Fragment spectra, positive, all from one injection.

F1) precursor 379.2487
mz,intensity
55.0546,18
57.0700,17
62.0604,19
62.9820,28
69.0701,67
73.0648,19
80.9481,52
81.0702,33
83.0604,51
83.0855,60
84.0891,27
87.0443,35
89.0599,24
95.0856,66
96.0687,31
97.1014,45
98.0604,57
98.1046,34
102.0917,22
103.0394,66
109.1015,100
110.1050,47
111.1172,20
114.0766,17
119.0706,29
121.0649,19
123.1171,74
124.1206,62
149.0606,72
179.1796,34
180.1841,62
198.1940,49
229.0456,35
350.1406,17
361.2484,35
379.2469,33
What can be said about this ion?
Tentative composition C22H35O5+. The call may need more than this one scan. It comes off at 14.9 min.

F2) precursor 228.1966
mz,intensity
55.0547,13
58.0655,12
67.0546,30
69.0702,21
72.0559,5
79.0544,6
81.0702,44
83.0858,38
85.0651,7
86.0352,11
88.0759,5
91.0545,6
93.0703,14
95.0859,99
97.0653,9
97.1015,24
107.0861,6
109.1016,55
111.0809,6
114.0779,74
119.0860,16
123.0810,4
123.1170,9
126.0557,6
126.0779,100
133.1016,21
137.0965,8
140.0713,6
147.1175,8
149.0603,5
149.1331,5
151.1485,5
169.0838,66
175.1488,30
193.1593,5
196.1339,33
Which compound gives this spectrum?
The ion is C13H26NO2+. A better scan would help confirm this. It comes off at 14.9 min.

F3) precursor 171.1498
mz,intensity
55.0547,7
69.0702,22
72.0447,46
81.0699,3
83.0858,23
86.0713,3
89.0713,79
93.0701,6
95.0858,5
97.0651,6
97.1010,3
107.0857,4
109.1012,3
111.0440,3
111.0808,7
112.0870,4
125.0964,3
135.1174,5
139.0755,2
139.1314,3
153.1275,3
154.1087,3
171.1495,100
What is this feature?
Tentatively 3-Cyclohexyl-1,1-dimethylurea, CN(C)C(=O)NC1CCCCC1 (C9H18N2O, [M+H]+). It comes off at 14.9 min.
Ranked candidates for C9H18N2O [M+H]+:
- 3-Cyclohexyl-1,1-dimethylurea, CN(C)C(=O)NC1CCCCC1 (0.60)
- not listed (0.40)

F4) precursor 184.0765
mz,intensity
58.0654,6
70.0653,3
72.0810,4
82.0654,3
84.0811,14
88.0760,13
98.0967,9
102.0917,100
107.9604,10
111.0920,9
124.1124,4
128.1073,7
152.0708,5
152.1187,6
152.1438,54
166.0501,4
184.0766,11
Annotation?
Low-mass fragments fit 111.0920 C6H11N2+, 88.0760 C4H10NO+, 58.0654 C3H8N+. No confident formula. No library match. It comes off at 14.9 min.

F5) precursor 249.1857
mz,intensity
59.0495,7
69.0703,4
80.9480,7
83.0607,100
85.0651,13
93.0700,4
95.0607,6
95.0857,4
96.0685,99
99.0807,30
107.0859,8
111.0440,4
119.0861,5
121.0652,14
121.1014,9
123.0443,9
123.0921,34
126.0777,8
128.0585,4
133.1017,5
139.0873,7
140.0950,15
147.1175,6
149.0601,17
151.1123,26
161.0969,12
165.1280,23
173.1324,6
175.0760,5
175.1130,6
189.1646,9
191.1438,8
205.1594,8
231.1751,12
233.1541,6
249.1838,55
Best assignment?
Losses from the precursor: H2O to 231.1751. Likely formula C16H24O2 ([M+H]+, ion C16H25O2+). It comes off at 14.9 min.

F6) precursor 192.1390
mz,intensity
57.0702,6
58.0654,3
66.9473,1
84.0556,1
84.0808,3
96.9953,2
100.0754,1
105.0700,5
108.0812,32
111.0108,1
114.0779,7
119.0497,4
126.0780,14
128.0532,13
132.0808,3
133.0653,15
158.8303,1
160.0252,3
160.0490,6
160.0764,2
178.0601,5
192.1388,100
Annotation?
Losses from the precursor: C3H9N to 133.0653. Likely formula C12H17NO ([M+H]+, ion C12H18NO+). It comes off at 14.9 min.

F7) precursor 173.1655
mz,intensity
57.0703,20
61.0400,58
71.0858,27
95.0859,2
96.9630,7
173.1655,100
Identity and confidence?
Likely formula C9H20N2O ([M+H]+, ion C9H21N2O+). It comes off at 14.9 min.

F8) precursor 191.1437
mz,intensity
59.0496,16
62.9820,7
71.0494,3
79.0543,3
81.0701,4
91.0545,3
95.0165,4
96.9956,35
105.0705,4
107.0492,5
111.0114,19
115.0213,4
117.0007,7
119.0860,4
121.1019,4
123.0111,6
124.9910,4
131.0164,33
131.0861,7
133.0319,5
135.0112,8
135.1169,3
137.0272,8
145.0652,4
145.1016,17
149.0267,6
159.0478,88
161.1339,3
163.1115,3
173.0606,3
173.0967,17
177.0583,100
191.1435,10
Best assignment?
Losses from the precursor: C2H6O to 145.1016. Tentative composition C13H19O+. Some main peaks are unassigned, so the spectrum may be mixed. It comes off at 14.9 min.

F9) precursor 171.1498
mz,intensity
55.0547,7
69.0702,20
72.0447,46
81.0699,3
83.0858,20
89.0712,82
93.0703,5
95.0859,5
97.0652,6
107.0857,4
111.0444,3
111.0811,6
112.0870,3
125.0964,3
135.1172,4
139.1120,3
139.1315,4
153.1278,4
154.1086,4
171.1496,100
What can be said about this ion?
Tentatively 3-Cyclohexyl-1,1-dimethylurea, CN(C)C(=O)NC1CCCCC1 (C9H18N2O, [M+H]+). It comes off at 15.0 min.
Ranked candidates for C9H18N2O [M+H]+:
- 3-Cyclohexyl-1,1-dimethylurea, CN(C)C(=O)NC1CCCCC1 (0.59)
- not listed (0.41)

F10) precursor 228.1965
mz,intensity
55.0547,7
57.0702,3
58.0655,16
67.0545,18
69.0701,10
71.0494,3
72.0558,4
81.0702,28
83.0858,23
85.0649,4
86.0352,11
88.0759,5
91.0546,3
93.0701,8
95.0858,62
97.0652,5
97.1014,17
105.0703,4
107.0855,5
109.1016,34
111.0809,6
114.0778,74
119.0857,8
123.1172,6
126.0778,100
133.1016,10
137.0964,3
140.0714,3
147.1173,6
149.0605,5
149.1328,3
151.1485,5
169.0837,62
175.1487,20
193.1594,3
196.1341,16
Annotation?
The ion is C13H26NO2+. A better scan would help confirm this. It comes off at 15.0 min.

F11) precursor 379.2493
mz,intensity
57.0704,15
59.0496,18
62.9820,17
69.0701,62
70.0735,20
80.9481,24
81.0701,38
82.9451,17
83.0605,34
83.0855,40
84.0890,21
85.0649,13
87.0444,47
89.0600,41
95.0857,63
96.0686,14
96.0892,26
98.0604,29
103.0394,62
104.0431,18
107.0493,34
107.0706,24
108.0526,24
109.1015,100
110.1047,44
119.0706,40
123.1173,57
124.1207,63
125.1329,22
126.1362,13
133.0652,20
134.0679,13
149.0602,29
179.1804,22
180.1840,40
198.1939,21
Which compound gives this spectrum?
Low-mass fragments fit 109.1015 C8H13+, 95.0857 C7H11+, 69.0701 C5H9+. No confident formula. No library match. It comes off at 15.0 min.

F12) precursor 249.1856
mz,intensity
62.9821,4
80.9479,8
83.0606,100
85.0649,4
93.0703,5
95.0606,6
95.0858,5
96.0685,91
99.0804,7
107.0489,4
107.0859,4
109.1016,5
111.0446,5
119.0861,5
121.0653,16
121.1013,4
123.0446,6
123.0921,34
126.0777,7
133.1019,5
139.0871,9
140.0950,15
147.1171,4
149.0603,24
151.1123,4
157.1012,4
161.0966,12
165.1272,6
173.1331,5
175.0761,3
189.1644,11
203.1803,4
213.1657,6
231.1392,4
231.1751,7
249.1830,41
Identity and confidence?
Losses from the precursor: C2H4O2 to 189.1644. The ion is C16H25O2+. A better scan would help confirm this. It comes off at 15.0 min.

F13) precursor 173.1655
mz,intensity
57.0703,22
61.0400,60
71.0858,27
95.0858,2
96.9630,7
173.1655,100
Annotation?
Likely formula C9H20N2O ([M+H]+, ion C9H21N2O+). It comes off at 15.0 min.

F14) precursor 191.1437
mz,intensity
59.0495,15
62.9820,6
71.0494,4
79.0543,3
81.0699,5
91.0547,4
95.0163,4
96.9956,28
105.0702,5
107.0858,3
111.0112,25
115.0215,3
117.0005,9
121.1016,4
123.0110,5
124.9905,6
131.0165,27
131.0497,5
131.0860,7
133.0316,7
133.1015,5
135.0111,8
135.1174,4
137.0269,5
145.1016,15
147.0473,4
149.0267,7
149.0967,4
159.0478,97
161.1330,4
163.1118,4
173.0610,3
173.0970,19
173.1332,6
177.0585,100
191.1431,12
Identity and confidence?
Losses from the precursor: C2H6O to 145.1016. Tentative composition C13H19O+. Some main peaks are unassigned, so the spectrum may be mixed. It comes off at 15.0 min.

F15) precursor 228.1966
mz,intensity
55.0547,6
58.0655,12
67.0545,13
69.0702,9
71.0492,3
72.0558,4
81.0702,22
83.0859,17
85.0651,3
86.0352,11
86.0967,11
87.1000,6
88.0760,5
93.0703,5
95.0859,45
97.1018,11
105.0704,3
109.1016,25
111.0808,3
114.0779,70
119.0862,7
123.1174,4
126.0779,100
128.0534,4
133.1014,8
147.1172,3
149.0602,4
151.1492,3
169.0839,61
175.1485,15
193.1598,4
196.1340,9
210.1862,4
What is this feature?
The ion is C13H26NO2+. A better scan would help confirm this. Some main peaks are unassigned, so the spectrum may be mixed. It comes off at 15.0 min.

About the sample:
Instrument: Q Exactive
Preparation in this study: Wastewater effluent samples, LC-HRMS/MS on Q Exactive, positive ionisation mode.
Material: wastewater effluent
Method: positive mode LC-MS/MS Q Exactive
Study: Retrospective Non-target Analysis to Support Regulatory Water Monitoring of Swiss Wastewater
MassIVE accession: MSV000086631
